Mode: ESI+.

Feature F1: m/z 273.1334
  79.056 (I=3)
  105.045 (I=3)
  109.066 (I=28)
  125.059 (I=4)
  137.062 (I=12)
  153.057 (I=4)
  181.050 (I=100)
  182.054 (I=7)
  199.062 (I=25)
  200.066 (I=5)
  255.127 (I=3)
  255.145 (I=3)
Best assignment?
Ion formula probably C13H21O6+. This ion alone may not settle the call. Much of the strong signal is not assigned to this ion. Observed at 338 s.

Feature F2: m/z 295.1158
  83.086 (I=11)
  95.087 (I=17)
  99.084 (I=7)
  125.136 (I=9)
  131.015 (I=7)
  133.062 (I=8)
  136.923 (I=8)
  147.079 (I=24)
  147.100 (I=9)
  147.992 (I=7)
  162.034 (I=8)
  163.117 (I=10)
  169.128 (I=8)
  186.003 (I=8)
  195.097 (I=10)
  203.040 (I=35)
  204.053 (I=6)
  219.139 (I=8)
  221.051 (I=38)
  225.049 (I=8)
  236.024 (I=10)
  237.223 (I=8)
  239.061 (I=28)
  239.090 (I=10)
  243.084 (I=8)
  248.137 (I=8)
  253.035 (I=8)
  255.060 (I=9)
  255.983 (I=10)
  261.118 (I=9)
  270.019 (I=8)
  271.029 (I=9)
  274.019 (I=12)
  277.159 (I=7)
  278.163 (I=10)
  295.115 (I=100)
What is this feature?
Precursor loses C3H9NO2 to 204.053. By mass alone: 83.086 C6H11+. Observed at 339 s.

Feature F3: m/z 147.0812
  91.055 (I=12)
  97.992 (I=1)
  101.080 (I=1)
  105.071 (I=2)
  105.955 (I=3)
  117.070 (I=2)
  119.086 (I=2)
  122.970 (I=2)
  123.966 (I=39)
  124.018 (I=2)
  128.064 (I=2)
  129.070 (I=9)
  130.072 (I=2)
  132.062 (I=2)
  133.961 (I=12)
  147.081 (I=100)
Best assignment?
Ion C10H11O+, likely [M+H]+ of C10H10O; structure open. Observed at 339 s.

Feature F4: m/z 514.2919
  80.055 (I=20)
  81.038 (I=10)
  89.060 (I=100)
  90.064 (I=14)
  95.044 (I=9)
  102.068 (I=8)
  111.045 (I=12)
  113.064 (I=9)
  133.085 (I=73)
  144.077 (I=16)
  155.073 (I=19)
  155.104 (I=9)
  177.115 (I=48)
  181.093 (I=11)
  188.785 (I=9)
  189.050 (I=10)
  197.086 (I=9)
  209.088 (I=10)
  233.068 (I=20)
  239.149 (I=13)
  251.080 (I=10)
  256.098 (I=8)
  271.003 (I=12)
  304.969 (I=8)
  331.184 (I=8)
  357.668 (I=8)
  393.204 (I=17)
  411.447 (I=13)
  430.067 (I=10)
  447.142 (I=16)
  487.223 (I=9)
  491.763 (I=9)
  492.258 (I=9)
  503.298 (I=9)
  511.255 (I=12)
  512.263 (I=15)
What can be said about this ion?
By mass alone: 144.077 C5H10N3O2+, 111.045 C6H7O2+, 89.060 C4H9O2+. Commonly read as 89.060 (polyethylene glycol unit), though other structures fit. Observed at 340 s.

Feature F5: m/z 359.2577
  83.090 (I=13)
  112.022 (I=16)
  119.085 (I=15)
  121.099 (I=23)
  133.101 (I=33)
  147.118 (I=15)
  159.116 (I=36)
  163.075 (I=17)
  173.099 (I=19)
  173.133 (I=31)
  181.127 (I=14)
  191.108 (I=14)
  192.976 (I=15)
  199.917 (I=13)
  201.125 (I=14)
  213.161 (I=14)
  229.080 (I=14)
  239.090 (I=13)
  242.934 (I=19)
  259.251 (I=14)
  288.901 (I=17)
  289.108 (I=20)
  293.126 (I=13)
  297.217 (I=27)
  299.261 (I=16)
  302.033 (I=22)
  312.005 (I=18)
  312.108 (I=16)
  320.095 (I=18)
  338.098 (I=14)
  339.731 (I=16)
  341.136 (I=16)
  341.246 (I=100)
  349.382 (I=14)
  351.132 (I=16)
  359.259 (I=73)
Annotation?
Ion formula probably C23H35O3+. Much of the strong signal is not assigned to this ion. Observed at 352 s.

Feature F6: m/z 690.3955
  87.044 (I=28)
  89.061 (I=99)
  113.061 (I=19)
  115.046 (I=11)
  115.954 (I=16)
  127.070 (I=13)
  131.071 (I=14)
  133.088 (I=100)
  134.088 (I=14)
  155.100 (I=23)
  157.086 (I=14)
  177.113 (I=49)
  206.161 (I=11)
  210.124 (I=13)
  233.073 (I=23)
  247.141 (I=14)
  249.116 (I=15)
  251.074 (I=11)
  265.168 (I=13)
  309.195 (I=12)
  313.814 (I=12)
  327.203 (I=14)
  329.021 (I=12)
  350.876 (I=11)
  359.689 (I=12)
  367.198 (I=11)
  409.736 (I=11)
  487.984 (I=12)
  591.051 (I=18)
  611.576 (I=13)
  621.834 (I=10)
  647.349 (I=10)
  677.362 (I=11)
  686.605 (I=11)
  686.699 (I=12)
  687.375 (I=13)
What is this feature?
By mass alone: 131.071 C6H11O3+, 113.061 C6H9O2+, 89.061 C4H9O2+. Commonly read as 89.061 (polyethylene glycol unit), though other structures fit. Observed at 361 s.

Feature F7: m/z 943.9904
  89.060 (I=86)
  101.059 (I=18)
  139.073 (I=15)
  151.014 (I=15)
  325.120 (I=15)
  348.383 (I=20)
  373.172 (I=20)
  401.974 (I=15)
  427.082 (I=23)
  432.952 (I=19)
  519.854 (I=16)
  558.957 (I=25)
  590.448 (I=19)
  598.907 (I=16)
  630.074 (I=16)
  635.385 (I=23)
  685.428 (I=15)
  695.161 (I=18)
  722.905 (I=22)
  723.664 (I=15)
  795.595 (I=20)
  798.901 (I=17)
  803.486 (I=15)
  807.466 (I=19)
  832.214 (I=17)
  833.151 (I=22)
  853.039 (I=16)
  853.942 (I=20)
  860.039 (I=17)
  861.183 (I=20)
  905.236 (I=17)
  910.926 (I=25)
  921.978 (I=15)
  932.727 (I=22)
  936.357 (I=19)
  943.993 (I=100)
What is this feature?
By mass alone: 89.060 C4H9O2+. Commonly read as 89.060 (polyethylene glycol unit), though other structures fit. Observed at 365 s.

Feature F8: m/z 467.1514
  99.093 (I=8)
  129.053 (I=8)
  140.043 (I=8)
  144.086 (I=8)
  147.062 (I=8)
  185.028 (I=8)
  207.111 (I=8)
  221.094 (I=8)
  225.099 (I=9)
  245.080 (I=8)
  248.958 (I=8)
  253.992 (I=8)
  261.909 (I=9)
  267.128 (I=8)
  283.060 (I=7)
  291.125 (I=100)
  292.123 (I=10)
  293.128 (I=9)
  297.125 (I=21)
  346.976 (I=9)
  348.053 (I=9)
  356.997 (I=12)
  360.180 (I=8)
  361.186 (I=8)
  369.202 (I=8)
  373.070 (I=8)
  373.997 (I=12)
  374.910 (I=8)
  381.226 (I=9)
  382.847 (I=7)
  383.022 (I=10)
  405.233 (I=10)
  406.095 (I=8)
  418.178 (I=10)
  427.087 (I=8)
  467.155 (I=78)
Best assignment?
Ion formula probably C20H28NaO11+. This scan alone may not settle the call. (p = 0.77). Observed at 367 s.
Assigned peaks: 129.053 C4H10NaO3+; 221.094 C14H14NaO+; 245.080 C12H14NaO4+; 291.125 C16H19O5+ (loss of C4H9NaO6); 467.155 precursor

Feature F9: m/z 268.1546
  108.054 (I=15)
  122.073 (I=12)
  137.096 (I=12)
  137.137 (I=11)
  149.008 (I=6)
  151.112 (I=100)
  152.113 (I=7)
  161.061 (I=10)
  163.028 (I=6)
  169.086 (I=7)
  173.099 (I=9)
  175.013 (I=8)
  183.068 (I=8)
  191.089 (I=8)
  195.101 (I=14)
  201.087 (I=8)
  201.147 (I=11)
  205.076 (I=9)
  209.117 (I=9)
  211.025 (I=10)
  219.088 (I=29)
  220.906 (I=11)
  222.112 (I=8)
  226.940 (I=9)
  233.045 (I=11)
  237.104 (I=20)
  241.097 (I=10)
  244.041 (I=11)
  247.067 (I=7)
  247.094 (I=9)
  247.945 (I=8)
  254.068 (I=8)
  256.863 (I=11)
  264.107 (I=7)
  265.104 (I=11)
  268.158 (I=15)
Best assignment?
Ion formula probably C14H22NO4+. Observed at 377 s.

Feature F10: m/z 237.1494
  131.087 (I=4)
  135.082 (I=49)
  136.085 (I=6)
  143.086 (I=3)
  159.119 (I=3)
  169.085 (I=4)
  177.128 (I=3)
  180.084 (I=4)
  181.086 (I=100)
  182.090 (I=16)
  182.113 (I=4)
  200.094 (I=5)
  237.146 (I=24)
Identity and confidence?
Composition C14H21O3+; not identified further. This scan alone may not settle the call. (p = 0.94). Observed at 379 s.
Assigned peaks: 135.082 C9H11O+ (loss of C5H10O2); 181.086 C10H13O3+ (loss of C4H8)

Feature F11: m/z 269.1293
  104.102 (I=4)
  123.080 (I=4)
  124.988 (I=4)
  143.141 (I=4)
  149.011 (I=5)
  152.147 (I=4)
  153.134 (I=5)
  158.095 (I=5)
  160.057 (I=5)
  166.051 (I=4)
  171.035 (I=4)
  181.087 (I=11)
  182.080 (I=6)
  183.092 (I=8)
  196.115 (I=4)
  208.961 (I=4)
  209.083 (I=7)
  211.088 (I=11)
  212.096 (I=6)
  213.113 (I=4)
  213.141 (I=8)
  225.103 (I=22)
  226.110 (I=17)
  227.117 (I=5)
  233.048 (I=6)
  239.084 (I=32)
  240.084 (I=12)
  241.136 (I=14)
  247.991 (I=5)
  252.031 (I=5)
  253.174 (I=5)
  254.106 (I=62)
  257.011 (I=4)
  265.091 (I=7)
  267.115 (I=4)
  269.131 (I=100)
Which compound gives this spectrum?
Ion formula probably C16H17N2O2+. (p = 0.84). Observed at 382 s.
Assigned peaks: 123.080 C8H11O+ (loss of C8H6N2O); 183.092 C12H11N2+ (loss of C4H6O2); 211.088 C13H11N2O+ (loss of C3H6O); 225.103 C14H13N2O+ (loss of C2H4O); 226.110 C14H14N2O+•; 239.084 C14H11N2O2+ (loss of C2H6); 254.106 C15H14N2O2+•; 269.131 precursor

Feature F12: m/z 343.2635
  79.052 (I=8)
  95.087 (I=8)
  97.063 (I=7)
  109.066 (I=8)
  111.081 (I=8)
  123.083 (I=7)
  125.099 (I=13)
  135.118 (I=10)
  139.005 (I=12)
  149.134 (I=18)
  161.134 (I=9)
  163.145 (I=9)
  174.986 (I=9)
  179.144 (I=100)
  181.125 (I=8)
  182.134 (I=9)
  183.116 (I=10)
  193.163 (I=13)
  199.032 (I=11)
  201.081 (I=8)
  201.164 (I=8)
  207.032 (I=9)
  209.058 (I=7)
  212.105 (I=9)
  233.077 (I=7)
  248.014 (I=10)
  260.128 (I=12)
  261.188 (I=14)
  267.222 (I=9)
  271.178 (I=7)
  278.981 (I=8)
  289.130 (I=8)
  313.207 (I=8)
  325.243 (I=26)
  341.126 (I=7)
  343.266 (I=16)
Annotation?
Ion formula probably C23H35O2+. This scan alone may not settle the call. Observed at 384 s.

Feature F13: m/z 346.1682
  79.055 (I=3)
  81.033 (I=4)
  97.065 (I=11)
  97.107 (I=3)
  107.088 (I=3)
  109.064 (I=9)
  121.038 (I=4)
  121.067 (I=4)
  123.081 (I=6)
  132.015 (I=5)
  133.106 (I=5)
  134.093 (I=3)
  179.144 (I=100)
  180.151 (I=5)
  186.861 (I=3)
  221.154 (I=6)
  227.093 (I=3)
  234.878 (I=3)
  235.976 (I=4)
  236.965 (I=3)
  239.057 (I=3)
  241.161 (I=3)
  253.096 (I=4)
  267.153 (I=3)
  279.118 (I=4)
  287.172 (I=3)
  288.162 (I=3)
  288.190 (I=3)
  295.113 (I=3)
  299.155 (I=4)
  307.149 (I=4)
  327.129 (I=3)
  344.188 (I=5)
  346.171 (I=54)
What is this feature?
Composition C16H28NO5S+; not identified further. This scan alone may not settle the call. (p = 0.90). Observed at 385 s.
Assigned peaks: 97.065 C6H9O+; 123.081 C8H11O+; 179.144 C12H19O+ (loss of C4H9NO4S); 346.171 precursor

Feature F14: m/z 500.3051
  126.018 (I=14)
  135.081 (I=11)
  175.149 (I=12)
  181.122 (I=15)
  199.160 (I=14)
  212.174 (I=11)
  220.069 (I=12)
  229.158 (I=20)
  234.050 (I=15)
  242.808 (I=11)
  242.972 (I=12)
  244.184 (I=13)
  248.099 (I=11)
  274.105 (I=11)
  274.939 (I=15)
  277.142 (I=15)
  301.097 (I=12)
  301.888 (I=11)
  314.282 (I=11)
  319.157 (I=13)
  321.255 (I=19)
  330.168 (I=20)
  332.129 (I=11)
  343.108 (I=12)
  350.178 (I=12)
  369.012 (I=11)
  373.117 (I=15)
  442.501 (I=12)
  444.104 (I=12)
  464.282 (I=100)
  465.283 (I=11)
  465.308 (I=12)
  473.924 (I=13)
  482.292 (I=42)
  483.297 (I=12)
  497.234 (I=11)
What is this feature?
Ion formula probably C26H46NO6S+. This scan alone may not settle the call. Observed at 386 s.

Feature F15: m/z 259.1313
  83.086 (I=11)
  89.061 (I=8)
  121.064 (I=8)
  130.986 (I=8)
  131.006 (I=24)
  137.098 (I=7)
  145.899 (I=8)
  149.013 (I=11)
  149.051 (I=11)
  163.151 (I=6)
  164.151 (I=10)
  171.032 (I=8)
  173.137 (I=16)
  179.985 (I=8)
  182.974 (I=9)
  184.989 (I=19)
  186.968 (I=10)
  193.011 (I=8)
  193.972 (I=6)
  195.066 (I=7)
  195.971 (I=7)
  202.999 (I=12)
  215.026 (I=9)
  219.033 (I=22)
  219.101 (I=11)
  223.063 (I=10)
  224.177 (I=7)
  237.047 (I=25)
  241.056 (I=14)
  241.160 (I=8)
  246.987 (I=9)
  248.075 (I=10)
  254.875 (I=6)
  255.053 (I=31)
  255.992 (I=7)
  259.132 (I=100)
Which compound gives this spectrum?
By mass alone: 89.061 C4H9O2+, 83.086 C6H11+. Commonly read as 89.061 (polyethylene glycol unit), though other structures fit. Observed at 390 s.

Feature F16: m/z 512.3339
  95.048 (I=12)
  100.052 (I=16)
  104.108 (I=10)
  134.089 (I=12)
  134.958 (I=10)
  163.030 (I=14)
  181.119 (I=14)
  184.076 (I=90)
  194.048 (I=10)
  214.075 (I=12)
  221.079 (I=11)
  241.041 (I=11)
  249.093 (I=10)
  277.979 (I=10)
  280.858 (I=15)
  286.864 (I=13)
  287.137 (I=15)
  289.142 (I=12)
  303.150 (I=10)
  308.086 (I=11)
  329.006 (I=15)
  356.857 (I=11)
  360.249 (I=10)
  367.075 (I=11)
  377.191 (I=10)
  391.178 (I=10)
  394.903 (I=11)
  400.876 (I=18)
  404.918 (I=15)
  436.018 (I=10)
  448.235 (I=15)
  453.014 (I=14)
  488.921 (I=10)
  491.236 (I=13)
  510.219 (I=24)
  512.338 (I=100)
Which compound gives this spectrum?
Ion formula probably C24H51NO8P+. Observed at 395 s.

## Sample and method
Organism or sample type: Mus musculus
Instrument: maXis 4G
Material: peripheral blood plasma
Setting: specific-pathogen-free
Dose: undiluted
Extract: methanol
Study: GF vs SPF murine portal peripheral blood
